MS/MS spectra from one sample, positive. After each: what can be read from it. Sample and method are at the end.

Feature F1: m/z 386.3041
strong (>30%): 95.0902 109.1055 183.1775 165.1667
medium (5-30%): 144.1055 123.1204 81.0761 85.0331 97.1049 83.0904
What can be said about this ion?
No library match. Formula: undetermined. It comes off at 5.5 min.

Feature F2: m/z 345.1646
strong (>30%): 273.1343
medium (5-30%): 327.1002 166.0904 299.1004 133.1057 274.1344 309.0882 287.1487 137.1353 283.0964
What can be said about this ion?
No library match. Ranked ion formulas (unconfirmed): C19H25N2O2S+ (score 0.16, explains 55%). It comes off at 3.9 min.

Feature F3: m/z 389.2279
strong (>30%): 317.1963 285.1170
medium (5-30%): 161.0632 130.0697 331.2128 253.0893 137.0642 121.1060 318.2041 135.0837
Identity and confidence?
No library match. Formula: undetermined. It comes off at 4.3 min.

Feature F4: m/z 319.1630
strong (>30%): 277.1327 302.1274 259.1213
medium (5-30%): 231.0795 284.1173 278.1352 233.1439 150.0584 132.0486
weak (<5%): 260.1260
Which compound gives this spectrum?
Reads as metal adduct ion. Confidence 0.55. It comes off at 2.9 min.

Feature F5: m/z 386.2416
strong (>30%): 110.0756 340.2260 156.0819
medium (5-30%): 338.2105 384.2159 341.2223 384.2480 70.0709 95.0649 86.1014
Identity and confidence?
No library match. Formula: undetermined. Precursor loses CH3NO to 341.2223. It comes off at 2.9 min.

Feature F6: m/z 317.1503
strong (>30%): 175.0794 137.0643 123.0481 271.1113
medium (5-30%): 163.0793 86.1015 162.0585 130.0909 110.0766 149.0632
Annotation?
Tentative composition C15H22N2NaO4+. Another ion of the same compound would help confirm this. Much of the strong signal is not assigned to this ion. It comes off at 3.2 min.

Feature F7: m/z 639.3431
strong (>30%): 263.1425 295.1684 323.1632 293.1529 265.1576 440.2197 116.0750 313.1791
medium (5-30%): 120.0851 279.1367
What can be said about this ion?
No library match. Ranked ion formulas (unconfirmed): C31H51N4O8S+ (score 0.10, explains 94%). It comes off at 3.5 min.

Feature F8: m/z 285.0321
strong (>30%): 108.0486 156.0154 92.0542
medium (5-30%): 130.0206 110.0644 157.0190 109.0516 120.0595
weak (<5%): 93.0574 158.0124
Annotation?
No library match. Ranked ion formulas (unconfirmed): C7H14N2O6PS+ (score 0.14, explains 88%). It comes off at 3.5 min.

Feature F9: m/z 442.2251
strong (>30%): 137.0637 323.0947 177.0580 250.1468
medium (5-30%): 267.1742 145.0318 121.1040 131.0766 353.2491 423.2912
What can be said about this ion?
Tentative composition C25H32NO6+. Much of the strong signal is not assigned to this ion. It comes off at 4.5 min.

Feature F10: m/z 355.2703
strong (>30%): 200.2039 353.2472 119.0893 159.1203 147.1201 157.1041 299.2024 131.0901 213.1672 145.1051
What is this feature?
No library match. Formula: undetermined. It comes off at 4.9 min.

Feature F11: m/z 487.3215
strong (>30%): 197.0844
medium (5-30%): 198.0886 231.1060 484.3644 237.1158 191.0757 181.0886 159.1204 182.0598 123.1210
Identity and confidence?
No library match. Ranked ion formulas (unconfirmed): C25H47N2O5S+ (score 0.13, explains 72%). It comes off at 8.0 min.

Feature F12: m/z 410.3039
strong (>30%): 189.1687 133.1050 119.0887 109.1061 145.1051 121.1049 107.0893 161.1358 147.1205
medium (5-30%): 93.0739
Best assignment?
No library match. Formula: undetermined. It comes off at 5.7 min.

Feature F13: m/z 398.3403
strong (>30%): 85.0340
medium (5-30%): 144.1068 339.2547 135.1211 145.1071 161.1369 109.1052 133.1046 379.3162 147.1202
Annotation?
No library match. Formula: undetermined. It comes off at 6.5 min.

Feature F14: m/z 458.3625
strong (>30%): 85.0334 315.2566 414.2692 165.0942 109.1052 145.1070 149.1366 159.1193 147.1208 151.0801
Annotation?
Tentative composition C29H48NO3+. Much of the strong signal is not assigned to this ion. It comes off at 5.9 min.

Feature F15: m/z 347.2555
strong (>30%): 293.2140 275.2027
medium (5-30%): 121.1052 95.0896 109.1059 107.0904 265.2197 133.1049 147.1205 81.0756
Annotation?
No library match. Formula: undetermined. It comes off at 4.8 min.

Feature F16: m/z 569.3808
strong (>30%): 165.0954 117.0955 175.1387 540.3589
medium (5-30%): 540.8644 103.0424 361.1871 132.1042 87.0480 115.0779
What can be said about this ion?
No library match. Formula: undetermined. It comes off at 7.4 min.

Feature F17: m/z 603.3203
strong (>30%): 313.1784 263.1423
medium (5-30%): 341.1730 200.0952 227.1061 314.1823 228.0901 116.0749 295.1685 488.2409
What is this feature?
Tentative composition C34H43N4O6+. A better scan would help confirm this. Confidence 0.72. It comes off at 4.6 min.
Annotated peaks: 313.1784 C15H25N2O5+; 341.1730 C16H25N2O6+; 488.2409 C32H30N3O2+

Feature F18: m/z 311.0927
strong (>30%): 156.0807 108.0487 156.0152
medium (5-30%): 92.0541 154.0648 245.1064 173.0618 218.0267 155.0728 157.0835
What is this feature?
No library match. Formula: undetermined. It comes off at 4.2 min.

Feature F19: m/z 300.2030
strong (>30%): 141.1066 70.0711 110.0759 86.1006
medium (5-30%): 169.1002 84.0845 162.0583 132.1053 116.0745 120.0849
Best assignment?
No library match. Formula: undetermined. It comes off at 2.8 min.

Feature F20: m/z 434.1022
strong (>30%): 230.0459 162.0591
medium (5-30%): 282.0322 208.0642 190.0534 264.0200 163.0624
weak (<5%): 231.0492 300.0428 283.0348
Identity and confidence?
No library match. Ranked ion formulas (unconfirmed): C19H20N3O7S+ (score 0.24, explains 98%). It comes off at 2.8 min.

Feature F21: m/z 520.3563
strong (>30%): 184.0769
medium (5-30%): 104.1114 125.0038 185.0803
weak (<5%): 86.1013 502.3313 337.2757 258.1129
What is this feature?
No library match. Ranked ion formulas (unconfirmed): C29H50N3O3S+ (score 0.10, explains 66%). It comes off at 6.4 min.

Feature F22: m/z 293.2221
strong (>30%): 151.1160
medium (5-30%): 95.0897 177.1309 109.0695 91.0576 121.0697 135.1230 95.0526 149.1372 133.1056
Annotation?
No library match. Formula: undetermined. It comes off at 6.4 min.

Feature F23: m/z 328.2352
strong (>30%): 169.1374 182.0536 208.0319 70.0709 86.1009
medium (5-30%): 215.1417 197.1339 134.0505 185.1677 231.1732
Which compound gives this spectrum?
Tentative composition C14H34NO7+. The call may need more than this one scan. Much of the strong signal is not assigned to this ion. It comes off at 3.2 min.

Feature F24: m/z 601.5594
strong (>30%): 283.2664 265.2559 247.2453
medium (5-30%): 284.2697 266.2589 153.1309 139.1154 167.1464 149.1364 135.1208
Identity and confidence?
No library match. Ranked ion formulas (unconfirmed): C40H73O3+ (score 0.24, explains 31%). It comes off at 7.3 min.

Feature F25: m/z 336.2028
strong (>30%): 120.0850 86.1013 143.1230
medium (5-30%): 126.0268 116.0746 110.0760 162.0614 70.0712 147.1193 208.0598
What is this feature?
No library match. Formula: undetermined. It comes off at 3.7 min.

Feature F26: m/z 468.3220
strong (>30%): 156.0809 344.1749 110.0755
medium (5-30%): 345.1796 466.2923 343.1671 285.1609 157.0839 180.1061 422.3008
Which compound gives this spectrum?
Tentative composition C28H42N3O3+. A better scan would help confirm this. Much of the strong signal is not assigned to this ion. It comes off at 4.2 min.

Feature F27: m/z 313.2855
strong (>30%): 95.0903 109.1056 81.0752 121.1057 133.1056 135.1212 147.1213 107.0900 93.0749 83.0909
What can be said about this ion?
Tentative composition C18H37N2O2+. A better scan would help confirm this. Much of the strong signal is not assigned to this ion. It comes off at 7.7 min.

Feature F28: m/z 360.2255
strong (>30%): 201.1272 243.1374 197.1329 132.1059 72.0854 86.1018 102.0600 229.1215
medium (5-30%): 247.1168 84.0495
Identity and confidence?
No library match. Formula: undetermined. It comes off at 3.2 min.

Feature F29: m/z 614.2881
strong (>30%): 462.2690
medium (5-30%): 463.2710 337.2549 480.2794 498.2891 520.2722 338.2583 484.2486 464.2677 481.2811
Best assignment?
Tentatively 3-Sulfocholyltaurine, CC(CCC(=O)NCCS(=O)(=O)O)C1CCC2C3C(O)CC4CC(OS(=O)(=O)O)CCC4(C)C3CC(O)C12C or a related isomer (C26H45NO10S2, [M+NH4]+). Likely class: Steroids and steroid derivatives. The selected precursor is its M+1 isotope peak. Confidence 0.51. It comes off at 4.2 min.

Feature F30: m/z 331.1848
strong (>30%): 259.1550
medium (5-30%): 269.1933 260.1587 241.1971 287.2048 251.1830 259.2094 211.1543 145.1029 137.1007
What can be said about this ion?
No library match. Ranked ion formulas (unconfirmed): C19H27N2OS+ (score 0.22, explains 87%). It comes off at 3.8 min.

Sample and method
Organism: Mus musculus
Acquired on: impact
Run details: method: LC-MS C18 positive ESI, maXis Impact; latitude and longitude as deposited: 32.84 N, 117.26 W; treatment: uninfected control; material: feces; time: day 0 post-infection; infection phase: pre; health: healthy; extract: 50% methanol
